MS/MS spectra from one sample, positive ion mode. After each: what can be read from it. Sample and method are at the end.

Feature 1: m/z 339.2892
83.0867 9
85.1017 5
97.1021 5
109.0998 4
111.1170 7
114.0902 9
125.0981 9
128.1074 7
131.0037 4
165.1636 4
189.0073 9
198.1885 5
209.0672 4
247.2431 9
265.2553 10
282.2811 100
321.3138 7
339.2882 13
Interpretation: C21H39O3+; most likely C21H38O3 as [M+H]+. No structure assigned. Some main peaks are unassigned, so the spectrum may be mixed. Retention 10.4 min.

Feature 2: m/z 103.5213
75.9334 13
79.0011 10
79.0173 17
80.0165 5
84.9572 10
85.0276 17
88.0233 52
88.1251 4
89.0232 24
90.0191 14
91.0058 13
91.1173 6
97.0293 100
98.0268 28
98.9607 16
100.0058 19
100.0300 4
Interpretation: No confident formula. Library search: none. Retention 13.8 min.

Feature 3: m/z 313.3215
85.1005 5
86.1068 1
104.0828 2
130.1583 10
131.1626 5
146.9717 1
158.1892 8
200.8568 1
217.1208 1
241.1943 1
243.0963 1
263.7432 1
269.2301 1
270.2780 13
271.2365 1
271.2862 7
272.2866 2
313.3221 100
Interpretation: The ion is C19H41N2O+. A better scan would help confirm this. Retention 10.5 min.

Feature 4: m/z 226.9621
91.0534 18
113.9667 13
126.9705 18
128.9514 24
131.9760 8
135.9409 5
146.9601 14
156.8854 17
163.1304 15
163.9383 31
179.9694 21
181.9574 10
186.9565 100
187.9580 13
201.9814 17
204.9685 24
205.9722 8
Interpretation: Likely inorganic or metal-containing ion. Confidence 0.65. Retention 15.0 min.

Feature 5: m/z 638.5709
89.0628 6
97.1007 5 C7H13+
100.0813 6
111.1170 6 C8H15+
125.0016 5
170.1552 4 C10H20NO+
184.0713 13
228.9767 5
247.2399 7
265.2523 19
266.2528 10
282.2801 100 C18H36NO+
283.2838 31
304.2629 5
313.2690 4
339.2882 7
360.3211 5
635.1187 4
Interpretation: Ion formula probably C39H76NO5+. Class: Glycerolipids. Confidence 0.82. Retention 10.4 min.

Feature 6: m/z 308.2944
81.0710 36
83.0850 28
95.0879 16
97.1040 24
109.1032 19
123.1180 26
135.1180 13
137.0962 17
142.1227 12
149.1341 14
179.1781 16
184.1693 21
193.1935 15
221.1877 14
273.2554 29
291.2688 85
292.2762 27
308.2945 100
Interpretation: Losses from the precursor: NH3 to 291.2688. By mass alone: 135.1180 C10H15+, 123.1180 C9H15+, 81.0710 C6H9+. No confident formula. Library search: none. Retention 10.6 min.

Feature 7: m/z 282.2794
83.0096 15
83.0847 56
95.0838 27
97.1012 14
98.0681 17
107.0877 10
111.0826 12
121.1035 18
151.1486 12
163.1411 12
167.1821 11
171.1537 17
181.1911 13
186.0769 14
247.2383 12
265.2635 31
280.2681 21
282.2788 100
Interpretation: By mass alone: 151.1486 C11H19+, 97.1012 C7H13+. No confident formula. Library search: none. Retention 11.3 min.

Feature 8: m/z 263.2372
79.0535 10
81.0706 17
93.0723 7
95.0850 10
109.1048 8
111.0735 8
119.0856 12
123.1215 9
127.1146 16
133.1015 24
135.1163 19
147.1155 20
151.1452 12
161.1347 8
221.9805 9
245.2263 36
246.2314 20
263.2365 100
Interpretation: By mass alone: 133.1015 C10H13+, 119.0856 C9H11+, 81.0706 C6H9+. No confident formula. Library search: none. Retention 11.7 min.

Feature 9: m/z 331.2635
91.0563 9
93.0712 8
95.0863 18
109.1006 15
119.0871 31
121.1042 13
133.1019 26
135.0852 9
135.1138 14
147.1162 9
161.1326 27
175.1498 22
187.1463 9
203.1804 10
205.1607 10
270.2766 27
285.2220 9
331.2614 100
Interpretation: Losses from the precursor: C2H6O to 285.2220. By mass alone: 161.1326 C12H17+, 133.1019 C10H13+, 95.0863 C7H11+. No confident formula. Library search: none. Retention 10.5 min.

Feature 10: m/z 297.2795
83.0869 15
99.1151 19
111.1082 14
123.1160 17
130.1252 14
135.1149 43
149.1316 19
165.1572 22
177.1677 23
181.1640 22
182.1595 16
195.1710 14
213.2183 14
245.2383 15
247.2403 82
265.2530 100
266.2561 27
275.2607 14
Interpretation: Ion formula probably C19H37O2+. Some main peaks are unassigned, so the spectrum may be mixed. Retention 12.2 min.

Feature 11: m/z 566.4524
86.1009 5
103.9066 3
104.1082 30 C5H14NO+
115.0761 3 C6H11O2+
125.0016 9
133.0873 3
166.0627 3 C5H13NO3P+
181.0138 3
184.0748 15 C5H15NO4P+
227.1533 3
282.2868 3
310.3196 5
368.2101 3
398.1970 3
405.3267 3
423.7684 3
436.7711 3
566.4539 100 C30H65NO6P+ precursor
Interpretation: A weak lead: PC O-22:0, C30H64NO6P, [M+H]+. Confidence 0.64. Retention 11.3 min.

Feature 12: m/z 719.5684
125.0006 6 C2H6O4P+
184.0743 100 C5H15NO4P+
185.0760 8
264.2693 7 C18H34N+
719.5743 21 C39H80N2O7P+ precursor
Interpretation: C39H80N2O7P+; most likely C39H79N2O7P as [M+H]+. No structure assigned. Confidence 0.89. Retention 12.5 min.

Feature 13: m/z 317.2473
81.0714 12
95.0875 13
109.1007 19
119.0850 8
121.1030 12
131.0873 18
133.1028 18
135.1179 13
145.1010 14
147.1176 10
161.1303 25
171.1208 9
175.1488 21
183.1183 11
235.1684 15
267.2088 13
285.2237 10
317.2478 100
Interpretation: The ion is C21H33O2+. Retention 11.1 min.

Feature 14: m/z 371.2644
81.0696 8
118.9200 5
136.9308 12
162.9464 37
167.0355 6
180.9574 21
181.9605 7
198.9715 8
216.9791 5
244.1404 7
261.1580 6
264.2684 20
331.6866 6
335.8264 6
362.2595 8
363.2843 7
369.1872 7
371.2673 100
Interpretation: By mass alone: 81.0696 C6H9+. No confident formula. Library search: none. Retention 13.3 min.

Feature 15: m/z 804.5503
86.0972 10 C5H12N+
125.0001 7 C2H6O4P+
146.9821 47
184.0741 100 C5H15NO4P+
185.0769 4
601.5210 4 C39H69O4+
603.5330 7
604.5401 3
623.4999 9
624.5112 3
625.5161 11
626.5231 3
747.4944 4
749.5093 6
801.6169 3
802.5337 7
804.5518 10 C46H79NO8P+ precursor
Interpretation: C46H79NO8P+; most likely C46H78NO8P as [M+H]+. No structure assigned. Class: Glycerophospholipids. A better scan would help confirm this. Confidence 0.86. Retention 13.1 min.

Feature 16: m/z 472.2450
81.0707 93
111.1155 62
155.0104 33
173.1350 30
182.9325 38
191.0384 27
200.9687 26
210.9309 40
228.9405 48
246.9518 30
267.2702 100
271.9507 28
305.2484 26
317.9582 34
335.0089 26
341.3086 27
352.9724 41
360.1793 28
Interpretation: By mass alone: 81.0707 C6H9+. No confident formula. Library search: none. Retention 13.3 min.

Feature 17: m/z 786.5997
86.0957 4
125.0000 6 C2H6O4P+
184.0731 100 C9H12O4+•
185.0801 5
784.6009 5
786.5966 29 C44H85NO8P+ precursor
Interpretation: The ion is C44H85NO8P+. Class: Glycerophospholipids. A better scan would help confirm this. Confidence 0.97. Retention 13.6 min.

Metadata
Organism or sample type: Mus musculus
Instrument: maXis 4G
Preparation in this study: Plasma extracted with 100% methanol, lyophilized, resuspended in 50:50 methanol:water; undiluted and 10x dilution injected; LC-MS/MS on maXis 4G qTOF.
Sample: dose: undiluted; setting: specific-pathogen-free; material: peripheral blood plasma; extract: methanol
Study: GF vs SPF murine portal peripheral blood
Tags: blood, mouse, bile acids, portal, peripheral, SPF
